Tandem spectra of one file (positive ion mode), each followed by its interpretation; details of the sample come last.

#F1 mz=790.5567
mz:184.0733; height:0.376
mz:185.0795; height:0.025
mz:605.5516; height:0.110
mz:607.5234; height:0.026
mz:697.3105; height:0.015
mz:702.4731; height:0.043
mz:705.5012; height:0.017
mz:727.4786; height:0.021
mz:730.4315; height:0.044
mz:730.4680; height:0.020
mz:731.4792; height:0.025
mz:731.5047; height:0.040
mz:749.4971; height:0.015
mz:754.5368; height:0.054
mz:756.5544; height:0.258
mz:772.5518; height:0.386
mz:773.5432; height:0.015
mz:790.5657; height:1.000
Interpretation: Tentative composition C42H81NO10P+. (p = 0.69). Retention time: 9.1 min.
Assigned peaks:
184.0733 = C5H15NO4P+
605.5516 = C39H73O4+ (C3H8NO6P lost)
607.5234 = C38H72O3P+ (C4H9NO7 lost)
702.4731 = C37H69NO9P+ (C5H12O lost)
754.5368 = C42H77NO8P+ (2 H2O lost)
772.5518 = C42H79NO9P+ (H2O lost)
790.5657 = C42H81NO10P+ (precursor)

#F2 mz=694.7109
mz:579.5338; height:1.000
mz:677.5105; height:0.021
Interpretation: Reads as inorganic or metal-containing ion. (p = 0.80). Retention time: 9.3 min.

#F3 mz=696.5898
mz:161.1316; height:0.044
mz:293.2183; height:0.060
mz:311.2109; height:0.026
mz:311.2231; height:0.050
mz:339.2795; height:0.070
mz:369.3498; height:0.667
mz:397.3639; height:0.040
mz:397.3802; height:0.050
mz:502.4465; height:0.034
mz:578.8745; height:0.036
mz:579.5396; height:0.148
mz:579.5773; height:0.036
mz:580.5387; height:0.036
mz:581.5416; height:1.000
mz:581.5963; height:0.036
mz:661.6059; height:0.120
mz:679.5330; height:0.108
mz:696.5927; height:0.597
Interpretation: Tentative composition C45H78NO4+. This scan alone may not settle the call. (p = 0.81). Retention time: 9.3 min.
Assigned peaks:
311.2231 = C18H31O4+
579.5396 = C40H69NO+•
696.5927 = C45H78NO4+ (precursor)

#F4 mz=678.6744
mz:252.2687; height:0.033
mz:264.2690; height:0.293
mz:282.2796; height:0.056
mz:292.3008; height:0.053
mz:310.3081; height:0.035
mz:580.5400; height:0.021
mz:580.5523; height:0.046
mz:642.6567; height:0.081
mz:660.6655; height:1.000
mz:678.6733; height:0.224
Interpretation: Tentatively the lipid Cer 44:1;O2 (C44H87NO3, [M+H]+). (p = 0.67). Retention time: 9.3 min.
Assigned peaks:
264.2690 = C18H34N+
282.2796 = C18H36NO+
292.3008 = C20H38N+
642.6567 = C44H84NO+ (2 H2O lost)
660.6655 = C44H86NO2+ (H2O lost)
678.6733 = C44H88NO3+ (precursor)

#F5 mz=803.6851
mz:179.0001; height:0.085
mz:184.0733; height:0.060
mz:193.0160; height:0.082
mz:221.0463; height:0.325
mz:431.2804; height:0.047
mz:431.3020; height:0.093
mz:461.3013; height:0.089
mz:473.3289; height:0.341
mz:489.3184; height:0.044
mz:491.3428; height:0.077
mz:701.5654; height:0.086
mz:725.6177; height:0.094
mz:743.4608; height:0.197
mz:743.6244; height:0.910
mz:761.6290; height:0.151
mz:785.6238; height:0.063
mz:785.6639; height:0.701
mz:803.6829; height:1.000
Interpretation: Tentative composition C49H91N2O6+. Another ion of the same compound would help confirm this. Retention time: 9.3 min.

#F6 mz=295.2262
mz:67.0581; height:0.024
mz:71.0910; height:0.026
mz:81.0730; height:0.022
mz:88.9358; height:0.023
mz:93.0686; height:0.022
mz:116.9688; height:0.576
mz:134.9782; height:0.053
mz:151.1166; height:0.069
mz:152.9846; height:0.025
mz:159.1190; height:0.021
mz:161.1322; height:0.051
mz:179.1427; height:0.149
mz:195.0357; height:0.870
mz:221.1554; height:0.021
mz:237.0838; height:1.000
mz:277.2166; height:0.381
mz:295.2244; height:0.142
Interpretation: Tentative composition C18H31O3+. Another ion of the same compound would help confirm this. Much of the strong signal is not assigned to this ion. Retention time: 9.4 min.

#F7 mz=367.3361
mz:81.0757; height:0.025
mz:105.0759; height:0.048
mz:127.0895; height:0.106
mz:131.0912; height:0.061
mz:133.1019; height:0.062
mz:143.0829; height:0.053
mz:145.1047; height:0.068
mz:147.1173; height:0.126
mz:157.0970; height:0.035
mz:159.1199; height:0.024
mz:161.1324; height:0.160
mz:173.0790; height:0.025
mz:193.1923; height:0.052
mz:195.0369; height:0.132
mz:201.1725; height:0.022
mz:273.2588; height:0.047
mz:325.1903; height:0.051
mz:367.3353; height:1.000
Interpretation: Tentative composition C27H43+. Retention time: 9.5 min.

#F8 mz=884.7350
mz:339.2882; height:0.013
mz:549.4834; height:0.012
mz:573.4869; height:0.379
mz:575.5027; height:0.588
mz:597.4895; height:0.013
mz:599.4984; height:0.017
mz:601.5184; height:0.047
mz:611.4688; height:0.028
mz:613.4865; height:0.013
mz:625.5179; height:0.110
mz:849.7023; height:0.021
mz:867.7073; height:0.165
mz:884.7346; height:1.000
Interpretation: Tentative composition C55H98NO7+. Retention time: 9.5 min.
Assigned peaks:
573.4869 = C37H65O4+
575.5027 = C37H67O4+
601.5184 = C39H69O4+
611.4688 = C39H63O5+
625.5179 = C41H69O4+
867.7073 = C55H95O7+ (NH3 lost)
884.7346 = C55H98NO7+ (precursor)

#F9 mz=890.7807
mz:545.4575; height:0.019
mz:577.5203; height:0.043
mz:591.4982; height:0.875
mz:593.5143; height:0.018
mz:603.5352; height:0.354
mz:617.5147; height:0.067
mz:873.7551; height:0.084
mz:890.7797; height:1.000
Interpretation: Tentative composition C55H104NO7+. Retention time: 9.6 min.
Assigned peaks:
577.5203 = C37H69O4+
591.4982 = C37H67O5+
603.5352 = C39H71O4+
617.5147 = C39H69O5+
873.7551 = C55H101O7+ (NH3 lost)
890.7797 = C55H104NO7+ (precursor)

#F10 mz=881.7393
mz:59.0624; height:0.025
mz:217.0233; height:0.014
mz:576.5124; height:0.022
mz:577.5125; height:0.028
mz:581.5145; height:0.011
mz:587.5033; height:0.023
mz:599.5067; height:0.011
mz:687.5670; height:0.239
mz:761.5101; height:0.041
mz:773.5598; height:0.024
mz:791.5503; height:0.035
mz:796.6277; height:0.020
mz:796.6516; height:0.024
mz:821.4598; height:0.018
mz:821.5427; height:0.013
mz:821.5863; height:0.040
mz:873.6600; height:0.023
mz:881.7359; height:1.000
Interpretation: Tentative composition C55H97N2O6+. Another ion of the same compound would help confirm this. (p = 0.75). Retention time: 9.6 min.
Assigned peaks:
581.5145 = C36H69O5+
599.5067 = C39H67O4+
687.5670 = C42H75N2O5+ (C13H22O lost)
881.7359 = C55H97N2O6+ (precursor)

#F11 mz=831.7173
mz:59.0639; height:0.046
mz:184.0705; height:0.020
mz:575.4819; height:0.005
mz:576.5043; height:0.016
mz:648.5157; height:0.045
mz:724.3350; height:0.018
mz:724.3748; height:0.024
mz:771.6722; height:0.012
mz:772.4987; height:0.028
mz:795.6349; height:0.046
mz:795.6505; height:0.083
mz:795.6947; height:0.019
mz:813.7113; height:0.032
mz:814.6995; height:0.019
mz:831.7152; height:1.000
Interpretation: Composition C51H95N2O6+; not identified further. Another ion of the same compound would help confirm this. Retention time: 9.6 min.

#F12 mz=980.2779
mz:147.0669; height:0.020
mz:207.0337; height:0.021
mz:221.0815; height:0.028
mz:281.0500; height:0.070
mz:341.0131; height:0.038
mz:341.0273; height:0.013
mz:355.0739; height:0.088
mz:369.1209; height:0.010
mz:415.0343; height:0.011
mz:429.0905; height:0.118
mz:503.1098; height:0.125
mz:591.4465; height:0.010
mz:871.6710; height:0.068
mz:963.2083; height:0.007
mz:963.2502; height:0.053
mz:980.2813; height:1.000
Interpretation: Reads as siloxane background ion. (p = 0.95). Retention time: 9.7 min.

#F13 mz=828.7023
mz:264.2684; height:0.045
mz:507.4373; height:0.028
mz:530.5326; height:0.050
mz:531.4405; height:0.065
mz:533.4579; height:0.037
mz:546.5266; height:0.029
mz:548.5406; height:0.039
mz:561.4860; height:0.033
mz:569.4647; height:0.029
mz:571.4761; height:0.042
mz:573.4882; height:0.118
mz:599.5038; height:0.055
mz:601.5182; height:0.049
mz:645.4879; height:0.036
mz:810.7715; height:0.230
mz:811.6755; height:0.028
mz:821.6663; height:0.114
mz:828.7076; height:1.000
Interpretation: Tentative composition C52H94NO6+. (p = 0.87). Retention time: 9.7 min.
Assigned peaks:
264.2684 = C18H34N+
530.5326 = C36H68NO+
531.4405 = C34H59O4+
533.4579 = C34H61O4+
546.5266 = C36H68NO2+
548.5406 = C36H70NO2+
561.4860 = C36H65O4+
571.4761 = C37H63O4+
573.4882 = C37H65O4+
599.5038 = C39H67O4+
601.5182 = C39H69O4+
828.7076 = C52H94NO6+ (precursor)

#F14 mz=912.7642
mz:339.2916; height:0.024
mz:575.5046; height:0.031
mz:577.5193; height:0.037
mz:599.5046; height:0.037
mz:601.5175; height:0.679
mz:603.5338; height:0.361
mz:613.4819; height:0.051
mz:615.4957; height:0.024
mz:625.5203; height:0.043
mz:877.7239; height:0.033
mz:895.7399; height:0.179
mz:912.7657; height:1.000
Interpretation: Tentative composition C57H102NO7+. Retention time: 9.8 min.
Assigned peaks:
575.5046 = C37H67O4+
577.5193 = C37H69O4+
599.5046 = C39H67O4+
601.5175 = C39H69O4+
603.5338 = C39H71O4+
613.4819 = C39H65O5+
625.5203 = C41H69O4+
895.7399 = C57H99O7+ (NH3 lost)
912.7657 = C57H102NO7+ (precursor)

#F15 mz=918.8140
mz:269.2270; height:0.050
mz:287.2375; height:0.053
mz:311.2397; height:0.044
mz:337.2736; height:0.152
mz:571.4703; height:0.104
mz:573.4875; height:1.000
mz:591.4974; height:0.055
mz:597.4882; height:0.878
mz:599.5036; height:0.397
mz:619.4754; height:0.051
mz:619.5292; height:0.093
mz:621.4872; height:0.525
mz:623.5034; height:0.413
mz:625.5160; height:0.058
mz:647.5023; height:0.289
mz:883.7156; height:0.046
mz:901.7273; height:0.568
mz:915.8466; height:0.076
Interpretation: Tentative composition C57H108NO7+. Retention time: 9.8 min.

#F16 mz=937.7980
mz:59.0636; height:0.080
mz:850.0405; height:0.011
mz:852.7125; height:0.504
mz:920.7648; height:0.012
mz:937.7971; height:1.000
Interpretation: Tentative composition C59H110KO5+. Another ion of the same compound would help confirm this. Retention time: 10.1 min.

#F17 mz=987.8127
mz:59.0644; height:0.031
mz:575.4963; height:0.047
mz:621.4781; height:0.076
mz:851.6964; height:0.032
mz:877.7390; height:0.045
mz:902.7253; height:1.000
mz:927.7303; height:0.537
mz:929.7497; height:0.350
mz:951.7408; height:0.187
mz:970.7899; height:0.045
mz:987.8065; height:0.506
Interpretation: Tentative composition C63H107N2O6+. Another ion of the same compound would help confirm this. (p = 0.57). Retention time: 10.2 min.
Assigned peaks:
575.4963 = C39H63N2O+
877.7390 = C56H97N2O5+ (C7H10O lost)
902.7253 = C58H96NO6+ (C5H11N lost)
927.7303 = C60H97NO6+•
929.7497 = C60H99NO6+•
970.7899 = C63H104NO6+ (NH3 lost)
987.8065 = C63H107N2O6+ (precursor)

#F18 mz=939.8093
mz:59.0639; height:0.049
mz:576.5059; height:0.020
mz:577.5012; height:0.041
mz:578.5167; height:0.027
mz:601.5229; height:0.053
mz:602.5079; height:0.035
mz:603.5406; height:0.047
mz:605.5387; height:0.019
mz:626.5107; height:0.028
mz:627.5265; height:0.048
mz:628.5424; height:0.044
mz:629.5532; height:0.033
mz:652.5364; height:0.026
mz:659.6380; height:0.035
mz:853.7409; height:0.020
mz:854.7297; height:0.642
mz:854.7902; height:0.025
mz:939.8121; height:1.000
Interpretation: Tentative composition C59H107N2O6+. Another ion of the same compound would help confirm this. (p = 0.68). Retention time: 10.3 min.
Assigned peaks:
577.5012 = C40H65O2+
578.5167 = C36H68NO4+
601.5229 = C39H69O4+
629.5532 = C41H73O4+
854.7297 = C54H96NO6+ (C5H11N lost)
939.8121 = C59H107N2O6+ (precursor)

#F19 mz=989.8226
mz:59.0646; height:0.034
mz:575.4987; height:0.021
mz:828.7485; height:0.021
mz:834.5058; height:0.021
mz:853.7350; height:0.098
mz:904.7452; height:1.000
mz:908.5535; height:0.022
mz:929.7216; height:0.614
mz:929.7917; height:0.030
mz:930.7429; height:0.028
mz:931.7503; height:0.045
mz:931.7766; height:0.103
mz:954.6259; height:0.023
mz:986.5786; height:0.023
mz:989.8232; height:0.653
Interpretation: Tentative composition C63H109N2O6+. Another ion of the same compound would help confirm this. (p = 0.54). Retention time: 10.3 min.
Assigned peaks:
904.7452 = C58H98NO6+ (C5H11N lost)
931.7503 = C59H99N2O6+ (C4H10 lost)
931.7766 = C61H103O6+ (C2H6N2 lost)
989.8232 = C63H109N2O6+ (precursor)

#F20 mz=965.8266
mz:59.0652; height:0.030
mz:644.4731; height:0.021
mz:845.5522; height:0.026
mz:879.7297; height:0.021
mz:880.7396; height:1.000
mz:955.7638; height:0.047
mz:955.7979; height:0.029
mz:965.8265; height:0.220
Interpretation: Tentative composition C61H109N2O6+. Another ion of the same compound would help confirm this. (p = 0.90). Retention time: 10.4 min.
Assigned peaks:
880.7396 = C56H98NO6+ (C5H11N lost)
965.8265 = C61H109N2O6+ (precursor)

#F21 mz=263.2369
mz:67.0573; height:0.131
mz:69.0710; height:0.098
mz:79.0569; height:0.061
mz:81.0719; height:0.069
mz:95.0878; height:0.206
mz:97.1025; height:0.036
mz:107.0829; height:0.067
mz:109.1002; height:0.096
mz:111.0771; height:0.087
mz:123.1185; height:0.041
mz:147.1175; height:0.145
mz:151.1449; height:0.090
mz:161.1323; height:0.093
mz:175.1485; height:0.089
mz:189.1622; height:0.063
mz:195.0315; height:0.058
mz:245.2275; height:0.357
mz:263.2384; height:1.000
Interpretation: Composition C18H31O+; not identified further. Retention time: 10.4 min.

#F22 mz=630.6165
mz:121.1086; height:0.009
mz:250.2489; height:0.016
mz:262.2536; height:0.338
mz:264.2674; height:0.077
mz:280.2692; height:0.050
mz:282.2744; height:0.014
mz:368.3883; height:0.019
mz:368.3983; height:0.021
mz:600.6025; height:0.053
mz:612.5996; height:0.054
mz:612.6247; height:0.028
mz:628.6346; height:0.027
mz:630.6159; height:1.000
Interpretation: Tentatively the lipid Cer 42:2;O2 (C42H81NO3, [M+H-H2O]+). This scan alone may not settle the call. (p = 0.60). Retention time: 10.5 min.
Assigned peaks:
262.2536 = C18H32N+
264.2674 = C18H34N+
368.3883 = C24H50NO+
630.6159 = C42H80NO2+ (precursor)

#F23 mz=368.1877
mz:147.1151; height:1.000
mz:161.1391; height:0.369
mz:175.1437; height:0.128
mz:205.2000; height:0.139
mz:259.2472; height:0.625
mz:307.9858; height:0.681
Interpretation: Tentative composition C22H26NO4+. This scan alone may not settle the call. Much of the strong signal is not assigned to this ion. Retention time: 10.5 min.

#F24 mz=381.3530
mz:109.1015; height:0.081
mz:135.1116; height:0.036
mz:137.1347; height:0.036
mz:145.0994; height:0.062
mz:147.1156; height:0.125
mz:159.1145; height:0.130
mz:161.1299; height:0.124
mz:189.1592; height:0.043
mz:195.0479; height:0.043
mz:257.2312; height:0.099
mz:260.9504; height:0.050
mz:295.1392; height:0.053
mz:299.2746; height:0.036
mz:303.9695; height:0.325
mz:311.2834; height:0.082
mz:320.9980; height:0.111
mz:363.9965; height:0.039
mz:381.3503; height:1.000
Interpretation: Low-mass fragments fit 109.1015 C8H13+. Formula: undetermined. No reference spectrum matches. Retention time: 10.6 min.

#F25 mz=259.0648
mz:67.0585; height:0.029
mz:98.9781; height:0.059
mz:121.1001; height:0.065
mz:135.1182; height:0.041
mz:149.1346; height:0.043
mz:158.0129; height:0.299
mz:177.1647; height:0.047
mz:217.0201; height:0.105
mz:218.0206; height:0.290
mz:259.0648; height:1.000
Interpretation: Reads as iron adduct ion (FeC13H17NO+). (p = 0.67). Retention time: 10.8 min.

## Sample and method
Organism or sample type: Homo sapiens
Material: plasma
Method: QTOF positive mode
Project: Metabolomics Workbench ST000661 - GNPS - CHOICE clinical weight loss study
